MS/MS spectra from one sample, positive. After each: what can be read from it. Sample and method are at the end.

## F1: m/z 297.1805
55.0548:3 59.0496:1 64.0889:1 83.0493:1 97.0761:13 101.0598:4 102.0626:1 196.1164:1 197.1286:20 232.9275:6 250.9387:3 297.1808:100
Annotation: Ion formula probably C15H25N2O4+. Estimated probability 0.63. tR 2.1 min.

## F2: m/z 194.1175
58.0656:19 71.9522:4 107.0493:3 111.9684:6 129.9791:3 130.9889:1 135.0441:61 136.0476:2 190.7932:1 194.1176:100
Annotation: Losses from the precursor: C3H9N to 135.0441. Tentatively (4-carboxyphenyl)methyl-trimethylazanium, C[N+](C)(C)Cc1ccc(C(=O)O)cc1 or a related isomer (C11H16NO2, [M]+). Estimated probability 0.52. tR 2.1 min.
Structure candidates for C11H16NO2 [M]+, most likely first: 0.48 (4-carboxyphenyl)methyl-trimethylazanium, C[N+](C)(C)Cc1ccc(C(=O)O)cc1; 0.06 (3-carboxyphenyl)methyl-trimethylazanium, C[N+](C)(C)Cc1cccc(C(=O)O)c1; 0.46 not listed

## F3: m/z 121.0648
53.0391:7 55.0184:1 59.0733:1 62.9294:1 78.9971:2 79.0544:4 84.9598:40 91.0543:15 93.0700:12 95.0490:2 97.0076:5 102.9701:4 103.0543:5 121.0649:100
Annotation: Losses from the precursor: H2O to 103.0543, CO to 93.0700, CH2O to 91.0543, C2H2O to 79.0544. The ion is C8H9O+. tR 2.2 min.

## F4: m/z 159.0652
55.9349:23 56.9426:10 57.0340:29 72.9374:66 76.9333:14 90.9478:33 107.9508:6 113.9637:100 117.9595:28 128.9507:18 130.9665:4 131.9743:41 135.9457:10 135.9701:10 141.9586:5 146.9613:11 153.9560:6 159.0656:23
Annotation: Ion formula probably C7H11O4+. The call may need more than this one scan. Some main peaks are unassigned, so the spectrum may be mixed. tR 2.2 min.

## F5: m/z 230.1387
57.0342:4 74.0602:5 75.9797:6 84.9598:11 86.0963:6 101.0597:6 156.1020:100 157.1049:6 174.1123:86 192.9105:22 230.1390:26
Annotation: Ion formula probably C11H20NO4+. This ion alone may not settle the call. Estimated probability 0.58. tR 2.1 min.

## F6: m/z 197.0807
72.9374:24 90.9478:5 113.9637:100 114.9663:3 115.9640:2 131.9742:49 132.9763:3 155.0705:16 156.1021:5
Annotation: Likely inorganic or metal-containing ion. Estimated probability 0.80. tR 2.2 min.

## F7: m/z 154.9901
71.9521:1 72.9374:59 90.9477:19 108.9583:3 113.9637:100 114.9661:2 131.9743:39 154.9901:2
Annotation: Likely inorganic or metal-containing ion. Estimated probability 0.80. tR 2.2 min.

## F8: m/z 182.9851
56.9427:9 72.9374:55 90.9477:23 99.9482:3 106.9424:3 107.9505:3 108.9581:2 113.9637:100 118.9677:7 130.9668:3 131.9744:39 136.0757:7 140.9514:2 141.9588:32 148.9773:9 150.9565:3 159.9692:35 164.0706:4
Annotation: Likely inorganic or metal-containing ion. Estimated probability 0.80. tR 2.1 min.

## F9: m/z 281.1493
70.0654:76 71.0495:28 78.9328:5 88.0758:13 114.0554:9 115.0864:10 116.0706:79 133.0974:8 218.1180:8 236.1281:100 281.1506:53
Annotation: Losses from the precursor: CH3NO to 236.1281. Ion formula probably C14H21N2O4+. Estimated probability 0.79. tR 2.2 min.
Structure candidates for C14H20N2O4 [M+H]+, most likely first: 0.17 NCCCC(NC(Cc1ccccc1)C(=O)O)C(=O)O; 0.07 2-amino-5-[[2-(4-methoxyphenyl)acetyl]amino]pentanoic acid, COc1ccc(CC(=O)NCCCC(N)C(=O)O)cc1; 0.03 NCCCC(NC(=O)CCc1ccc(O)cc1)C(=O)O (in silico); 0.73 not listed

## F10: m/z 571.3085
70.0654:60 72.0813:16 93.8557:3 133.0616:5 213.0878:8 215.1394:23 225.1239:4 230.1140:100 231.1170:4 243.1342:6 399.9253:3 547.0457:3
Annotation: By mass alone: 72.0813 C4H10N+, 70.0654 C4H8N+. tR 2.2 min.

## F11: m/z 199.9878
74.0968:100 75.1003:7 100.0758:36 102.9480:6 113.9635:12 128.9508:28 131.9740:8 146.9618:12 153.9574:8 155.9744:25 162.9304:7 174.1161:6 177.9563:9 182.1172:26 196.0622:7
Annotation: Likely inorganic or metal-containing ion. A better scan would help confirm this. Estimated probability 0.78. tR 2.0 min.

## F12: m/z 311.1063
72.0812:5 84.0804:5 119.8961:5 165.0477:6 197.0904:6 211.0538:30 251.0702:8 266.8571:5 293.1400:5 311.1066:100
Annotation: Losses from the precursor: C6H10O4 to 165.0477. By mass alone: 84.0804 C5H10N+, 72.0812 C4H10N+. tR 2.2 min.

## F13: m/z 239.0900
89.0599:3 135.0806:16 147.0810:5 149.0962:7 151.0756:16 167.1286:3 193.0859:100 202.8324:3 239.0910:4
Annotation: Losses from the precursor: CH2O2 to 193.0859. Ion C12H15O5+, likely [M+H]+ of C12H14O5; structure open. Estimated probability 0.85. tR 2.0 min.

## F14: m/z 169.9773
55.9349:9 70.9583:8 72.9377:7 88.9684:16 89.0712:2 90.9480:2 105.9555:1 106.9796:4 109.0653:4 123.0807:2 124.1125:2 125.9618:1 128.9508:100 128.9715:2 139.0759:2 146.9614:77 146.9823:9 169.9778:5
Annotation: Likely inorganic or metal-containing ion. Estimated probability 0.80. tR 2.1 min.

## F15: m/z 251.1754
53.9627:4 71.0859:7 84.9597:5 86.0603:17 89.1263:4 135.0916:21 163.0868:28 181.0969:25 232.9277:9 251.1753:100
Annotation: Ion C14H23N2O2+, likely [M+H]+ of C14H22N2O2; structure open. Likely class: Benzene and substituted derivatives. Estimated probability 0.90. tR 2.1 min.

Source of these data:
Organism or sample type: Rattus norvegicus
MS platform: Q Exactive
Preparation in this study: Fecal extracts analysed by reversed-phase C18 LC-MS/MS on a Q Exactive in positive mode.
Sample metadata: treatment: control diet; setting: chronic disruption of rhythms; material: feces
Title: ONR Primary - Rat - fecal
